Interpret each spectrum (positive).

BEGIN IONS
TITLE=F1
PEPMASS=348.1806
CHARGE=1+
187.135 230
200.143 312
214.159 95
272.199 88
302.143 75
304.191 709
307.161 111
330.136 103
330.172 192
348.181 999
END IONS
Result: Best ion formula, uncertain: C19H26NO5+. (p = 0.71). Elutes at 4.9 min.
Peak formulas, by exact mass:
187.135 C13H17N+•
200.143 C14H18N+
214.159 C15H20N+
304.191 C18H26NO3+
348.181 C19H26NO5+ (precursor)

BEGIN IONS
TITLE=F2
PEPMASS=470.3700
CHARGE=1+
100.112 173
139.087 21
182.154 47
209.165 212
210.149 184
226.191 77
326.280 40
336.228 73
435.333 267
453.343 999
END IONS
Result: [M+NH4]+ of C24H44N4O4; best candidate, uncertain: O=C1CCCCC(=O)NCCCCCCNC(=O)CCCCC(=O)NCCCCCCN1. (p = 0.68). Elutes at 4.7 min.
Peak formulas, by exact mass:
100.112 C6H14N+
182.154 C11H20NO+
209.165 C12H21N2O+
210.149 C12H20NO2+
226.191 C12H24N3O+
326.280 C18H36N3O2+
435.333 C24H43N4O3+
453.343 C24H45N4O4+
Ranked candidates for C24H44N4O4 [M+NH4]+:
O=C1CCCCC(=O)NCCCCCCNC(=O)CCCCC(=O)NCCCCCCN1 (68%)
other (32%)

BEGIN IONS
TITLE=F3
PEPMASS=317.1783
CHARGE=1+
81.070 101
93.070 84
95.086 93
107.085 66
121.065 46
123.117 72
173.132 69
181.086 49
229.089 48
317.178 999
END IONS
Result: By mass alone: 173.132 C13H17+, 123.117 C9H15+, 107.085 C8H11+, 95.086 C7H11+, 93.070 C7H9+, 81.070 C6H9+. Ranked ion formulas (unconfirmed): C16H29O4S+ 0.42. Elutes at 5.0 min.

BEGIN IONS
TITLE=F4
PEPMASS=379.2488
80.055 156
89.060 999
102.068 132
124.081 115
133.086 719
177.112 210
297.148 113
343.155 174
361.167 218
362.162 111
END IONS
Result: Best ion formula, uncertain: C22H35O5+. (p = 0.74). Elutes at 5.0 min.

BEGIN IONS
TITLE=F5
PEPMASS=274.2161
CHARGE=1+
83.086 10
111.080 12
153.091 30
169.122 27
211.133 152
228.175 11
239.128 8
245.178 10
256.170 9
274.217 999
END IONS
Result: Best ion formula, uncertain: C18H28NO+. This scan alone may not settle the call. Elutes at 4.8 min.

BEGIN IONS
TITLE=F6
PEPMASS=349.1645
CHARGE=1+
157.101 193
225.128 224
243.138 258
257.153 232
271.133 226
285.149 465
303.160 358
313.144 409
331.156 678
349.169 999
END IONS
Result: Precursor loses 2 H2O to 313.144, CH2O2 to 303.160, CH2O2 + H2O to 285.149. Elutes at 5.4 min.

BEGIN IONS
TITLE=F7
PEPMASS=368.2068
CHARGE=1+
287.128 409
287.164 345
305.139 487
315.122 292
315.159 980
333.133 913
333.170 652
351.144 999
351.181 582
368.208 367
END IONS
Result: C19H30NO6+; most likely C19H26O6 as [M+NH4]+. No structure assigned. (p = 0.94). Elutes at 5.1 min.
Peak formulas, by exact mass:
287.128 C17H19O4+
287.164 C18H23O3+
305.139 C17H21O5+
315.159 C19H23O4+
333.170 C19H25O5+
351.181 C19H27O6+
368.208 C19H30NO6+ (precursor)

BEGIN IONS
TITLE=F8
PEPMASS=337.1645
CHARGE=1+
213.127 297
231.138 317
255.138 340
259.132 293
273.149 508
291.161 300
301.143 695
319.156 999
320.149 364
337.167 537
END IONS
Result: The ion is C18H25O6+. (p = 0.99). Elutes at 5.2 min.
Peak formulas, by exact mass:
213.127 C15H17O+
231.138 C15H19O2+
255.138 C17H19O2+
259.132 C16H19O3+
273.149 C17H21O3+
301.143 C18H21O4+
337.167 C18H25O6+ (precursor)

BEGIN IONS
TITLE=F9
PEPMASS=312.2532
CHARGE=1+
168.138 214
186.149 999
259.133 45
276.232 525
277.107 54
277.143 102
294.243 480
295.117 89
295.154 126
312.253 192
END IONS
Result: C18H34NO3+; most likely C18H33NO3 as [M+H]+. No structure assigned. (p = 0.85). Elutes at 5.1 min.
Peak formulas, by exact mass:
168.138 C10H18NO+
186.149 C10H20NO2+
276.232 C18H30NO+
294.243 C18H32NO2+
312.253 C18H34NO3+ (precursor)

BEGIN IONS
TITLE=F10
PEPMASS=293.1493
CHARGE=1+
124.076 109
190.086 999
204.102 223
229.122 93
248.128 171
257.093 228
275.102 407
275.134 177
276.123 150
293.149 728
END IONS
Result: Best ion formula, uncertain: C15H21N2O4+. This scan alone may not settle the call. (p = 0.88). Elutes at 4.7 min.
Peak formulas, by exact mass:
124.076 C7H10NO+
190.086 C11H12NO2+
204.102 C12H14NO2+
248.128 C14H18NO3+
276.123 C15H18NO4+
293.149 C15H21N2O4+ (precursor)
Ranked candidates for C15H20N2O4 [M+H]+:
Bripiodionen, CC(C)C1OC(=C2C(=O)C(CC(N)=O)N=C2O)C=CC1C (31%)
Epiderstatin, CC1CC(C)C(O)=NC1=CC(=O)CC1CC(=O)N=C(O)C1 (19%)
CC1CC(C)C(O)=C(C(=N)CC2CC(=O)NC(=O)C2)C1=O (3%)
other (47%)

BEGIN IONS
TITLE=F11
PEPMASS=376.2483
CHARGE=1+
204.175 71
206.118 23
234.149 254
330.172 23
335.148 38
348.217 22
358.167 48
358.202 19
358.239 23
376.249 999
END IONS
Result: Tentatively Neotuberostemonine, CCC1C2CCCCN3C(C4CC(C)C(=O)O4)CC(C4C(C)C(=O)OC14)C23 or a related isomer (C22H33NO4, [M+H]+). (p = 0.53). Elutes at 5.2 min.
Peak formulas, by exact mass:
204.175 C14H22N+
206.118 C12H16NO2+
234.149 C14H20NO2+
348.217 C20H30NO4+
358.239 C22H32NO3+
376.249 C22H34NO4+ (precursor)
Ranked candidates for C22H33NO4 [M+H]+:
Neotuberostemonine, CCC1C2CCCCN3C(C4CC(C)C(=O)O4)CC(C4C(C)C(=O)OC14)C23 (10%)
other (90%)

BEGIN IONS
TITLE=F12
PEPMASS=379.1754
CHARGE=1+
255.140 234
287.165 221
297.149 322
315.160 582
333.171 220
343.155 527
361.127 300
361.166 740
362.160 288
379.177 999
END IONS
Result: C20H27O7+; most likely C20H26O7 as [M+H]+. No structure assigned. (p = 0.91). Elutes at 5.4 min.
Peak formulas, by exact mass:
287.165 C18H23O3+
297.149 C19H21O3+
315.160 C19H23O4+
379.177 C20H27O7+ (precursor)

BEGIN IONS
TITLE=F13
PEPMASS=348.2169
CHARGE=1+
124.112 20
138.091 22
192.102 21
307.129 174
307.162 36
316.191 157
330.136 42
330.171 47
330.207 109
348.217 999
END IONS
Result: C20H30NO4+; most likely C20H29NO4 as [M+H]+. No structure assigned. Elutes at 5.0 min.

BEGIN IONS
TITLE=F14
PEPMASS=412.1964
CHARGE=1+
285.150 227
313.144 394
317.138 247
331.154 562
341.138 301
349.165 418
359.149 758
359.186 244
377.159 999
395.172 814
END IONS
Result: Precursor loses H2O + NH3 to 377.159. Elutes at 5.3 min.

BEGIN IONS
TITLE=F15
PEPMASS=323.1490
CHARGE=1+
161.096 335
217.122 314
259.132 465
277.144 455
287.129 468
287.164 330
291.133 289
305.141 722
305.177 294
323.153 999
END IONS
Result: Precursor loses 2 H2O to 287.129, CH2O2 to 277.144, CH2O2 + H2O to 259.132, C6H10O5 to 161.096. Elutes at 5.1 min.

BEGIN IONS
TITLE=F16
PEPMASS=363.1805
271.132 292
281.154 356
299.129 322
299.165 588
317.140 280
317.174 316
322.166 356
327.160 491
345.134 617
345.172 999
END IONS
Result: Precursor loses 2 H2O to 327.160, CH2O2 to 317.174, CH2O2 + H2O to 299.165. Elutes at 5.4 min.

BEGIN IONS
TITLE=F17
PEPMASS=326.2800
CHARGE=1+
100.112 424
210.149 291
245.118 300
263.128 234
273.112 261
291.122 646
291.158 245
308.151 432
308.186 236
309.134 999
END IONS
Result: By mass alone: 100.112 C6H14N+. Elutes at 4.7 min.

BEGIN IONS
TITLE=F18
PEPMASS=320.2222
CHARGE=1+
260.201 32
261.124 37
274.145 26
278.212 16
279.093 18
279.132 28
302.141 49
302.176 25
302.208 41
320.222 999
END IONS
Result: The ion is C19H30NO3+. Elutes at 4.7 min.

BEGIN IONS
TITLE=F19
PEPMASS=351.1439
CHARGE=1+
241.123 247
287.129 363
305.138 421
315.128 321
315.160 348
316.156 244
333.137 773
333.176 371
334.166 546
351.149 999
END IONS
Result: Precursor loses CH2O2 to 305.138, CH2O2 + H2O to 287.129. Elutes at 4.6 min.

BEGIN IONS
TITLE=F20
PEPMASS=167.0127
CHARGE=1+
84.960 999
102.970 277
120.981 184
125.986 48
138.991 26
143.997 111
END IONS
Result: Likely inorganic or metal-containing ion. (p = 0.80). Elutes at 5.1 min.

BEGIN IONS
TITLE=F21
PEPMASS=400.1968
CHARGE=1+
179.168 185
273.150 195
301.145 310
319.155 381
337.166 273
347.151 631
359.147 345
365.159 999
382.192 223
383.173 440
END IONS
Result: The ion is C19H30NO8+. This scan alone may not settle the call. Elutes at 5.3 min.

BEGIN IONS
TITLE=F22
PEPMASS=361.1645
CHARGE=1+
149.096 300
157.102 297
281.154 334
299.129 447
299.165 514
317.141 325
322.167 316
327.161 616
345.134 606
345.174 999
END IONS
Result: C20H25O6+; most likely C20H24O6 as [M+H]+. No structure assigned. (p = 0.83). Elutes at 5.3 min.
Peak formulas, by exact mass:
149.096 C10H13O+
157.102 C12H13+
281.154 C19H21O2+
299.129 C18H19O4+
345.134 C19H21O6+

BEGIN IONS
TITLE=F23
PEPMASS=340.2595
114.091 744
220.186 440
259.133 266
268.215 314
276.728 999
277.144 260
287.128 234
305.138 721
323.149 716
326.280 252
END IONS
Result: Best ion formula, uncertain: C18H34N3O3+. This scan alone may not settle the call. Much of the strong signal is not assigned to this ion. Elutes at 5.4 min.

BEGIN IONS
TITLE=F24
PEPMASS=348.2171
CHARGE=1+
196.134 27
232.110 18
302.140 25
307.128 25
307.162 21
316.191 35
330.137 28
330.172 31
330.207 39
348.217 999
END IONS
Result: C20H30NO4+; most likely C20H29NO4 as [M+H]+. No structure assigned. (p = 0.76). Elutes at 4.6 min.
Peak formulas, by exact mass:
196.134 C11H18NO2+
232.110 C14H16O3+•
316.191 C19H26NO3+
330.207 C20H28NO3+
348.217 C20H30NO4+ (precursor)

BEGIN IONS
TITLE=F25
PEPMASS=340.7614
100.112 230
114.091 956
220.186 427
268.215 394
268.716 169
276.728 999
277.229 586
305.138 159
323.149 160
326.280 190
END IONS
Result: By mass alone: 114.091 C6H12NO+, 100.112 C6H14N+. Elutes at 5.4 min.

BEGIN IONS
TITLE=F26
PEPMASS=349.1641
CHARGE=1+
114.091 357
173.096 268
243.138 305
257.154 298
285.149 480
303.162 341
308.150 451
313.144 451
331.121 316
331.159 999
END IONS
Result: Precursor loses 2 H2O to 313.144, CH2O2 + H2O to 285.149. By mass alone: 114.091 C6H12NO+. Elutes at 4.7 min.

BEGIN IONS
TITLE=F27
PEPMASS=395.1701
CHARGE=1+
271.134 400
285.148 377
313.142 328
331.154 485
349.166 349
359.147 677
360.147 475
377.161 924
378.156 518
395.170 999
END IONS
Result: C20H27O8+; most likely C20H26O8 as [M+H]+. No structure assigned. (p = 0.95). Elutes at 5.0 min.
Peak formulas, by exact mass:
271.134 C17H19O3+
285.148 C18H21O3+
313.142 C19H21O4+
331.154 C19H23O5+
395.170 C20H27O8+ (precursor)

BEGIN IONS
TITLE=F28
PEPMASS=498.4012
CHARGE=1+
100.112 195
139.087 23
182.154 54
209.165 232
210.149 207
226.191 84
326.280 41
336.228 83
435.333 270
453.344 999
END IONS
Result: Precursor loses C2H7N to 453.344. By mass alone: 100.112 C6H14N+. Elutes at 4.7 min.

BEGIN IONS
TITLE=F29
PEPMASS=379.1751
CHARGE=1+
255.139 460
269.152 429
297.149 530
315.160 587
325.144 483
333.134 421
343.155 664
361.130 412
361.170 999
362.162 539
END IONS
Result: Precursor loses 2 H2O to 343.155, C2H6O to 333.134, 3 H2O to 325.144, CH2O2 + H2O to 315.160. Elutes at 4.8 min.

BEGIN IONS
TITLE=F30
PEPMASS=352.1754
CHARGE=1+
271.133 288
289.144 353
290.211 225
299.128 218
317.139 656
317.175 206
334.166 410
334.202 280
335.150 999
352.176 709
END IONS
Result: C18H26NO6+; most likely C18H22O6 as [M+NH4]+. No structure assigned. (p = 0.86). Elutes at 5.3 min.
Peak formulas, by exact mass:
271.133 C17H19O3+
289.144 C17H21O4+
299.128 C18H19O4+
317.139 C18H21O5+
335.150 C18H23O6+
352.176 C18H26NO6+ (precursor)

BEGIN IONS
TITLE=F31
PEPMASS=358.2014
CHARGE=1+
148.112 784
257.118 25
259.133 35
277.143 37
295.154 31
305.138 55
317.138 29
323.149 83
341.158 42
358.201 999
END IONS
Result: Ranked ion formulas (unconfirmed): C21H28NO4+ 0.59. Assuming C21H28NO4+: peaks explained: 277.143 C16H21O4+, 259.133 C16H19O3+, 148.112 C10H14N+. Elutes at 5.2 min.

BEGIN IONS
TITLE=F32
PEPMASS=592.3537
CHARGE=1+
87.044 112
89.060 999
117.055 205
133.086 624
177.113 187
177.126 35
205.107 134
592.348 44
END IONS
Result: C25H54NO14+; most likely C25H50O14 as [M+NH4]+. No structure assigned. This scan alone may not settle the call. (p = 0.79). Elutes at 5.1 min.
Peak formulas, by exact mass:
87.044 C4H7O2+
89.060 C4H9O2+
117.055 C5H9O3+
133.086 C6H13O3+
177.113 C8H17O4+
205.107 C9H17O5+
592.348 C25H54NO14+ (precursor)
Ranked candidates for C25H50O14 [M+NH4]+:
O=C(O)CCOCCOCCOCCOCCOCCOCCOCCOCCOCCOCCOCCO (10%)
O=COCCOCCOCCOCCOCCOCCOCCOCCOCCOCCOCCOCCO (in silico) (9%)
COC(=O)COCCOCCOCCOCCOCCOCCOCCOCCOCCOCCOCCO (7%)
other (74%)

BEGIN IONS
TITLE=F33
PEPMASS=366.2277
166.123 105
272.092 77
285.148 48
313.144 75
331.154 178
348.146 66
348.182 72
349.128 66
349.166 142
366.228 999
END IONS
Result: Likely calcium adduct ion: CaC14H36N3O5+. (p = 0.65). Elutes at 5.2 min.

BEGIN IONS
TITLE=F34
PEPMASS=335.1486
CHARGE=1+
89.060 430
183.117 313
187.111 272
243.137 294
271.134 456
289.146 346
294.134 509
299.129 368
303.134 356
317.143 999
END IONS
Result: Precursor loses 2 H2O to 299.129, CH2O2 + H2O to 271.134. By mass alone: 89.060 C4H9O2+. Elutes at 4.8 min.

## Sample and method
Source given for the study: environmental samples
Instrument: Q Exactive
Extract: solid phase extraction (PPL), methanol
Material: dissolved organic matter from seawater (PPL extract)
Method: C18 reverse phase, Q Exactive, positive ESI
Title: Lab ETNP 2017 and 2018
Tags: DOM, marine metabolomes
